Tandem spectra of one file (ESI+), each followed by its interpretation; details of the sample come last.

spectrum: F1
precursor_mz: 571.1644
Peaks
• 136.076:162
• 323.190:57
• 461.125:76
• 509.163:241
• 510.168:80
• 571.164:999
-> Ion C23H32NaO15+, likely [M+Na]+ of C23H32O15; structure open. A better scan would help confirm this. RT = 2.9 min.
Chance of each structure for C23H32O15 [M+Na]+: 0.11 COc1cc(C=CC(=O)OC2OC(COC3OC(CO)C(O)C(O)C3O)C(O)C(O)C2O)cc(OC)c1O (in silico) | 0.05 COc1cc(OC2OC(COC3OC(CO)C(O)C(O)C3O)C(O)C(O)C2O)c2c(c1C)OC(OC)C2=O | 0.03 COc1cc(C=CC(=O)O)cc(OC)c1OC1OC(COC2OC(CO)C(O)C(O)C2O)C(O)C(O)C1O (in silico) | 0.81 none of these
Peak assignments: 461.125 C17H26NaO13+ (loss of C6H6O2) | 509.163 C22H30NaO12+ (loss of CH2O3) | 571.164 C23H32NaO15+ precursor

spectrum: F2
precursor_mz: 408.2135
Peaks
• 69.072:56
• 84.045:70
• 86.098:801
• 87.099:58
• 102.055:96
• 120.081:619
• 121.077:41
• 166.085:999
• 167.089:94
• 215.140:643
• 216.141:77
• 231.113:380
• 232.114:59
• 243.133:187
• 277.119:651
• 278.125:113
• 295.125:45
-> Composition C20H30N3O6+; not identified further. RT = 3.7 min.
Peak assignments: 84.045 C4H6NO+ | 102.055 C4H8NO2+ | 120.081 C8H10N+ | 215.140 C10H19N2O3+ (loss of C10H11NO3) | 231.113 C13H15N2O2+ (loss of C7H15NO4) | 243.133 C11H19N2O4+ (loss of C9H11NO2) | 277.119 C14H17N2O4+ (loss of C6H13NO2)

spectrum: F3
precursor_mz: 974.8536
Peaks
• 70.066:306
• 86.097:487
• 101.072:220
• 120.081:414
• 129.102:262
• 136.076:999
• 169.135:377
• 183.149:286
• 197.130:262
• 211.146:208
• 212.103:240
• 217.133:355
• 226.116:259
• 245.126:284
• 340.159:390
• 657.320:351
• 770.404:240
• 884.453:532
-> Low-mass fragments fit 136.076 C8H10NO+, 120.081 C8H10N+. RT = 5.4 min

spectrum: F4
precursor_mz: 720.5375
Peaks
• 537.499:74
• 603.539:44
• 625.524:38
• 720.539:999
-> A weak lead: HexCer 34:2;O2, C40H75NO8, [M+Na]+. This ion alone may not settle the call. RT = 10.2 min.
Peak assignments: 537.499 C36H66NaO+ (loss of C4H9NO7) | 720.539 C40H75NNaO8+ precursor

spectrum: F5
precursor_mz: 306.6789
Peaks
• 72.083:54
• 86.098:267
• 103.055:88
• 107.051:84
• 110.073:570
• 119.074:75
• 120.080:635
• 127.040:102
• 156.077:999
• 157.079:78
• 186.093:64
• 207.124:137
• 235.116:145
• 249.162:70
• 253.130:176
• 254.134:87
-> No confident match or formula. RT = 3.5 min

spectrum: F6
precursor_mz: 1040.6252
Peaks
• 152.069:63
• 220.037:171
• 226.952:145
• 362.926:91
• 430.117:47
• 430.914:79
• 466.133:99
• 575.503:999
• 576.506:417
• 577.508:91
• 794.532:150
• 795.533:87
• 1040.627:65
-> Ion C51H95NO18P+, likely [M+H]+ of C51H94NO18P; structure open. RT = 13.2 min.
Peak assignments: 220.037 C7H11NO5P+ | 575.503 C37H67O4+ | 1040.627 C51H95NO18P+ precursor

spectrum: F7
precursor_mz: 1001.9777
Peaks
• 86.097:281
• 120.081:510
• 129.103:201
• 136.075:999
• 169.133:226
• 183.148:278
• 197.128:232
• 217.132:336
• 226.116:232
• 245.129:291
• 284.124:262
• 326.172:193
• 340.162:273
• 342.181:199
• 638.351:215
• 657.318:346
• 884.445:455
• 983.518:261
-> Low-mass fragments fit 120.081 C8H10N+, 86.097 C5H12N+. RT = 5.4 min

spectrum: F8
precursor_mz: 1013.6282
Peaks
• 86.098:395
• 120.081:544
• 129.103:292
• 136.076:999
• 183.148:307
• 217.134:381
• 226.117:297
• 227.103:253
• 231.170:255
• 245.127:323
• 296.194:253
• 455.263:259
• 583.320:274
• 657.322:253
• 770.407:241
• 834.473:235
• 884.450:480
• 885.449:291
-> Low-mass fragments fit 136.076 C8H10NO+, 120.081 C8H10N+. RT = 5.4 min

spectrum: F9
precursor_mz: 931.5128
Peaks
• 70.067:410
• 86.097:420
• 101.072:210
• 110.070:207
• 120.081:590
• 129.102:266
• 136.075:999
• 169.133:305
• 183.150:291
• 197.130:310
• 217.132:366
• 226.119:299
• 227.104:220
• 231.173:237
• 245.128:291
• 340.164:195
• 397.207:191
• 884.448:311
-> Low-mass fragments fit 169.133 C9H17N2O+, 129.102 C6H13N2O+, 120.081 C8H10N+, 101.072 C4H9N2O+, 86.097 C5H12N+. RT = 5.4 min

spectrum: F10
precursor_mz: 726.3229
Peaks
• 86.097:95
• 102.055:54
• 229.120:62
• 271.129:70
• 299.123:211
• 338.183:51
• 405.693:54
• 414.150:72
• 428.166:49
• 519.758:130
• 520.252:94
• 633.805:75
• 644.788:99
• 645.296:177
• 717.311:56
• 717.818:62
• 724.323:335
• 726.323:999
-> Low-mass fragments fit 102.055 C4H8NO2+, 86.097 C5H12N+. RT = 3.8 min

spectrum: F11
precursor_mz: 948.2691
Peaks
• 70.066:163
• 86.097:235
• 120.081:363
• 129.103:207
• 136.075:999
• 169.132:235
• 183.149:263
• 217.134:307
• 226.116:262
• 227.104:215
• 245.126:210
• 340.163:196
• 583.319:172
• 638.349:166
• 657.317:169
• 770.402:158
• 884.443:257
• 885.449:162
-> Low-mass fragments fit 136.075 C8H10NO+, 120.081 C8H10N+, 86.097 C5H12N+. RT = 5.3 min

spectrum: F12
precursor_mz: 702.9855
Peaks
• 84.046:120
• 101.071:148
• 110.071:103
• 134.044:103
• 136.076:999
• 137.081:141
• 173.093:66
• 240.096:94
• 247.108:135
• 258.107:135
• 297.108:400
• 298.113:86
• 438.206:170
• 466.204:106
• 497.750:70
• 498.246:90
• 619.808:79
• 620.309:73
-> Low-mass fragments fit 173.093 C7H13N2O3+, 136.076 C8H10NO+, 110.071 C5H8N3+, 101.071 C4H9N2O+. RT = 3.8 min

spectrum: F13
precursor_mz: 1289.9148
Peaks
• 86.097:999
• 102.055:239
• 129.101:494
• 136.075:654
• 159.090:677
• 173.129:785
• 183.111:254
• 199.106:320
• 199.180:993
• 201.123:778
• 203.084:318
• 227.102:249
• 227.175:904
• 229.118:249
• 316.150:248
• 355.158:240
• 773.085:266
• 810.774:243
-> Low-mass fragments fit 173.129 C8H17N2O2+, 102.055 C4H8NO2+. RT = 5.6 min

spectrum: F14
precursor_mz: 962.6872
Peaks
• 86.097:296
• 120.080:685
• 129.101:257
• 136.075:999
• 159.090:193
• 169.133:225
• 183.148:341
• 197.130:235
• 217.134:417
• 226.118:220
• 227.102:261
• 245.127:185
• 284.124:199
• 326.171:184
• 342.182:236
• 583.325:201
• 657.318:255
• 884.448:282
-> Low-mass fragments fit 86.097 C5H12N+. RT = 5.3 min

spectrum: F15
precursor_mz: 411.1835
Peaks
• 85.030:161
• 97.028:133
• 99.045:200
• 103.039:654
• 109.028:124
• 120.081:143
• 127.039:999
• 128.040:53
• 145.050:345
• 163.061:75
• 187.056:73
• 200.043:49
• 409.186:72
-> Low-mass fragments fit 145.050 C6H9O4+, 127.039 C6H7O3+, 120.081 C8H10N+, 103.039 C4H7O3+, 99.045 C5H7O2+. RT = 3.2 min

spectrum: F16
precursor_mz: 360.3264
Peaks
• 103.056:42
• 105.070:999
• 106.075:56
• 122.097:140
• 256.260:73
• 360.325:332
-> Likely C16 0 N-Acyl 2-phenylethylamine, CCCCCCCCCCCCCCCC(=O)NCCc1ccccc1 or a close isomer (C24H41NO, [M+H]+). Likely class: Fatty Acyls. RT = 9.4 min.
Chance of each structure for C24H41NO [M+H]+: 0.80 C16 0 N-Acyl 2-phenylethylamine, CCCCCCCCCCCCCCCC(=O)NCCc1ccccc1 | 0.20 none of these
Peak assignments: 105.070 C8H9+ | 122.097 C8H12N+ | 360.325 C24H42NO+ precursor

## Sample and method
Source given for the study: food metagenome
MS platform: maXis
Study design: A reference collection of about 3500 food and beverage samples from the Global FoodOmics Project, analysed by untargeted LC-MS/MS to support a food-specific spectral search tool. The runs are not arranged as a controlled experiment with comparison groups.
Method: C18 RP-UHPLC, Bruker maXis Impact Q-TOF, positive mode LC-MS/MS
Material: food and beverage
Extract: ethanol
Project: Global Foodomics dataset 3500
Keywords: food
Repository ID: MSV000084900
